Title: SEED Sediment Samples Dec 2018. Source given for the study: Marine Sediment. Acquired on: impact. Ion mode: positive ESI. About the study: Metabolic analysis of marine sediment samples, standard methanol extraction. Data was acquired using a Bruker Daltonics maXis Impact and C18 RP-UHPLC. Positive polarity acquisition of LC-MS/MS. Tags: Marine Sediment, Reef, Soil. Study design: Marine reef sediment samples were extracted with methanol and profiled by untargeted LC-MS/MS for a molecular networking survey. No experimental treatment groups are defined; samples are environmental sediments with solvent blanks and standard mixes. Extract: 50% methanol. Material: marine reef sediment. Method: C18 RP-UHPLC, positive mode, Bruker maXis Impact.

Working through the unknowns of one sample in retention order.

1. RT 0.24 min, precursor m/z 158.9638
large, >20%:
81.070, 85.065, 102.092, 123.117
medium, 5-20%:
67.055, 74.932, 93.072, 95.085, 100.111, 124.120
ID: No confident match or formula.

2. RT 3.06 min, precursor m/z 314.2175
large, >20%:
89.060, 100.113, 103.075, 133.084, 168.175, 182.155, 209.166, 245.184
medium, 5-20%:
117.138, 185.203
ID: Best ion formula, uncertain: C13H32NO7+. This spectrum alone may not be enough to confirm it. Confidence 0.67.
Fragment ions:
168.175: C11H22N+
103.075: C5H11O2+
89.060: C4H9O2+

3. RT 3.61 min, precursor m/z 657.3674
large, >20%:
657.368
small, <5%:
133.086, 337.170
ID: The ion is C28H58NaO15+. Another ion of the same compound would help confirm this.

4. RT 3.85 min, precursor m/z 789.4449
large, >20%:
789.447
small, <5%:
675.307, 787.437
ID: Best ion formula, uncertain: C34H70NaO18+. This scan alone may not settle the call.

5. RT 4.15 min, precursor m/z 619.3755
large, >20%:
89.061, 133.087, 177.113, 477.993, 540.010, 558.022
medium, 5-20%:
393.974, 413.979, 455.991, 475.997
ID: Unknown.

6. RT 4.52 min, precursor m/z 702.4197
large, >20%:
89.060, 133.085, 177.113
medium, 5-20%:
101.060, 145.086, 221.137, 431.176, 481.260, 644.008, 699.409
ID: Small ions: 145.086 C7H13O3+, 101.060 C5H9O2+, 89.060 C4H9O2+. Often a marker: 89.060 (polyethylene glycol unit); isomers are possible.

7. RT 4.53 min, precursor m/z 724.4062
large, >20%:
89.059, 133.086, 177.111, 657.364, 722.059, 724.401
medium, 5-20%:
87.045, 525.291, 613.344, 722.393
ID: Small ions: 133.086 C6H13O3+, 89.059 C4H9O2+. Often a marker: 133.086 (polyethylene glycol unit), 89.059 (polyethylene glycol unit); isomers are possible.

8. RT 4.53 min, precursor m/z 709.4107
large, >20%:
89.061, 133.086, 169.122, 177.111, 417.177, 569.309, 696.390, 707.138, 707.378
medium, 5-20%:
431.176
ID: Small ions: 169.122 C10H17O2+, 133.086 C6H13O3+. Often a marker: 133.086 (polyethylene glycol unit); isomers are possible.

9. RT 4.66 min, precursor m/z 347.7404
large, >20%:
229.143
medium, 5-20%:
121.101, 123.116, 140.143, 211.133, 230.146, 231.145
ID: Small ions: 140.143 C9H18N+, 121.101 C9H13+.

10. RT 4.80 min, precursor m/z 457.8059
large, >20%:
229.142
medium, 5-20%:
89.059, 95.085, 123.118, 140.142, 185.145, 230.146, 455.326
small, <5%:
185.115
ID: Small ions: 95.085 C7H11+, 89.059 C4H9O2+.

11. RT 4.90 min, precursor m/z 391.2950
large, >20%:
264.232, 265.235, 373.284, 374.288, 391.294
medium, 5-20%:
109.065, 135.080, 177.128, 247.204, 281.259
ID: Losses from the precursor: H2O to 373.284. Candidate ion formulas, none certain: C23H39N2O3+ (score 0.94, explains 47%). The first would be C23H38N2O3 as [M+H]+. Assuming C23H39N2O3+: peaks explained: 373.284 C23H37N2O2+, 281.259 C17H33N2O+, 264.232 C17H30NO+, 135.080 C9H11O+, 109.065 C7H9O+.

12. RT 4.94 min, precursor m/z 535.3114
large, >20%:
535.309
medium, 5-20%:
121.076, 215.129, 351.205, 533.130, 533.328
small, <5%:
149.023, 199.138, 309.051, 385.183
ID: Small ions: 121.076 C7H9N2+.

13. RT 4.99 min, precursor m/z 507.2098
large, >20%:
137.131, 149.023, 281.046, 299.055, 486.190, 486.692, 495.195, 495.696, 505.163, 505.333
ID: Not annotated.

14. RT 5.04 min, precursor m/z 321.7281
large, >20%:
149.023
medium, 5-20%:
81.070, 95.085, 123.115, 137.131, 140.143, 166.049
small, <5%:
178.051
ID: Small ions: 81.070 C6H9+.

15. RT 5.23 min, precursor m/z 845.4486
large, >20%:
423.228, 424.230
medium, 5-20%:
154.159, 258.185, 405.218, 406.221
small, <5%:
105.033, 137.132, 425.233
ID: Best ion formula, uncertain: C50H61N4O8+. Confidence 0.79.
Fragment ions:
423.228: C25H31N2O4+
405.218: C25H29N2O3+
258.185: C17H24NO+
154.159: C10H20N+
137.132: C10H17+
105.033: C7H5O+

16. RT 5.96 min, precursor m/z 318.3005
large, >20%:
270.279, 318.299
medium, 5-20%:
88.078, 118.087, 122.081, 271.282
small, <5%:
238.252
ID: Likely formula C18H39NO3 ([M+H]+, ion C18H40NO3+). This scan alone may not settle the call. Confidence 0.73.
Fragment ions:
318.299: C18H40NO3+ (precursor)
270.279: C17H36NO+ loss of CH4O2
238.252: C16H32N+ loss of C2H8O3
122.081: C4H12NO3+

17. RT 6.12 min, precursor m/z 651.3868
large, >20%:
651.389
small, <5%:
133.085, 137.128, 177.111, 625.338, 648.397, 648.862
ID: Best ion formula, uncertain: C38H52N4NaO4+. Another ion of the same compound would help confirm this.

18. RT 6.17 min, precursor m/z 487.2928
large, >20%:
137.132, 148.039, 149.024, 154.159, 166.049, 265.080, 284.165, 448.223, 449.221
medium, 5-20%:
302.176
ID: Small ions: 154.159 C10H20N+, 137.132 C10H17+.

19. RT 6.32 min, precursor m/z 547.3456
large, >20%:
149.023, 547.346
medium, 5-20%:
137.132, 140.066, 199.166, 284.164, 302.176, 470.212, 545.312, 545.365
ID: Small ions: 137.132 C10H17+.

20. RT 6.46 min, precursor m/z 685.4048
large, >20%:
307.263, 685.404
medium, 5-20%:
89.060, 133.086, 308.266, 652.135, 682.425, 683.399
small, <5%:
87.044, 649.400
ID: Small ions: 133.086 C6H13O3+, 89.060 C4H9O2+, 87.044 C4H7O2+. Often a marker: 133.086 (polyethylene glycol unit), 89.060 (polyethylene glycol unit); isomers are possible.

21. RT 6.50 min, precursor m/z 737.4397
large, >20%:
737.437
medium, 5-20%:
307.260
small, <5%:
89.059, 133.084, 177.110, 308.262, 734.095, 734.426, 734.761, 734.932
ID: Small ions: 89.059 C4H9O2+. Often a marker: 89.059 (polyethylene glycol unit); isomers are possible.

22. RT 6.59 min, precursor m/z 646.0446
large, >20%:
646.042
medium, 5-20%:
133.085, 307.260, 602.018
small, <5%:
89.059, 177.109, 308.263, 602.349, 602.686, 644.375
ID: Small ions: 89.059 C4H9O2+. Often a marker: 89.059 (polyethylene glycol unit); isomers are possible.

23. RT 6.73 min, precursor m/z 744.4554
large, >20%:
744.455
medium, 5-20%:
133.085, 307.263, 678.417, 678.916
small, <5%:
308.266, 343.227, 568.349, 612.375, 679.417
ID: Small ions: 133.085 C6H13O3+. Often a marker: 133.085 (polyethylene glycol unit); isomers are possible.

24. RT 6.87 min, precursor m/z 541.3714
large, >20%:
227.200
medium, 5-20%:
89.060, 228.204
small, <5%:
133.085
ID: Small ions: 89.060 C4H9O2+. Candidate ion formulas, none certain: C28H54NaO8+ (score 0.35, explains 79%).

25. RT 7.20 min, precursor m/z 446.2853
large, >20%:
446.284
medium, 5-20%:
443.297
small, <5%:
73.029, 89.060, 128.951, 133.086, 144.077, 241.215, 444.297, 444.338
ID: Small ions: 133.086 C6H13O3+, 89.060 C4H9O2+, 73.029 C3H5O2+. Often a marker: 133.086 (polyethylene glycol unit), 89.060 (polyethylene glycol unit); isomers are possible.

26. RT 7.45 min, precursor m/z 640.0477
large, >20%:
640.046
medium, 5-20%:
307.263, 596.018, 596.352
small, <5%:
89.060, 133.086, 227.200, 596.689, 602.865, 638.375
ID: Small ions: 133.086 C6H13O3+, 89.060 C4H9O2+. Often a marker: 133.086 (polyethylene glycol unit), 89.060 (polyethylene glycol unit); isomers are possible.

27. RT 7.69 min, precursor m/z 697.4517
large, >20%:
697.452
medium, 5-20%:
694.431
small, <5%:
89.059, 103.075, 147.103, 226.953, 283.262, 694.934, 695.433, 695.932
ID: Small ions: 103.075 C5H11O2+, 89.059 C4H9O2+.

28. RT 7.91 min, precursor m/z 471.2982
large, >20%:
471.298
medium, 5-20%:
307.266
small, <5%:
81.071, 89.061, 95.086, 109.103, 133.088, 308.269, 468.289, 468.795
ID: Small ions: 95.086 C7H11+.

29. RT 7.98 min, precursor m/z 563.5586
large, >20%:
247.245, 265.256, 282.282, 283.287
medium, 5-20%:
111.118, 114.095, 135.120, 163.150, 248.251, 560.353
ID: Possibly a dimer of the ion at 282.282.

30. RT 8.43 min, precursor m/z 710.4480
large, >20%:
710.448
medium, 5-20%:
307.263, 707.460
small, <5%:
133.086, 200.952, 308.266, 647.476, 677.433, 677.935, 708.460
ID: Small ions: 133.086 C6H13O3+. Often a marker: 133.086 (polyethylene glycol unit); isomers are possible.

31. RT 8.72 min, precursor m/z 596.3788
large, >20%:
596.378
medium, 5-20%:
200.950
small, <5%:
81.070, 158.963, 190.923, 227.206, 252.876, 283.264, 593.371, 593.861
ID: Small ions: 81.070 C6H9+.

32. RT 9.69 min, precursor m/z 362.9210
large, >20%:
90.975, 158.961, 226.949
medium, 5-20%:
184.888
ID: Reads as inorganic or metal-containing ion. Confidence 0.80.

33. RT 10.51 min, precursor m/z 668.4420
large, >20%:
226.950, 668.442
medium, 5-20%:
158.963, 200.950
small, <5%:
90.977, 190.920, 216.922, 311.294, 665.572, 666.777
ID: Candidate ion formulas, none certain: C33H68NO8P2+ (score 0.23, explains 42%).

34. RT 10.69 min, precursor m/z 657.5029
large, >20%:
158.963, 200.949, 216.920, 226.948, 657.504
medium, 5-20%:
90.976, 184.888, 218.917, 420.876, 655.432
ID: Reads as inorganic or metal-containing ion. Confidence 0.65.

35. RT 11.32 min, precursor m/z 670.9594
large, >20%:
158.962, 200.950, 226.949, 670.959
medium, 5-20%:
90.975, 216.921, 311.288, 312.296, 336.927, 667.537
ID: Reads as inorganic or metal-containing ion. Confidence 0.65.
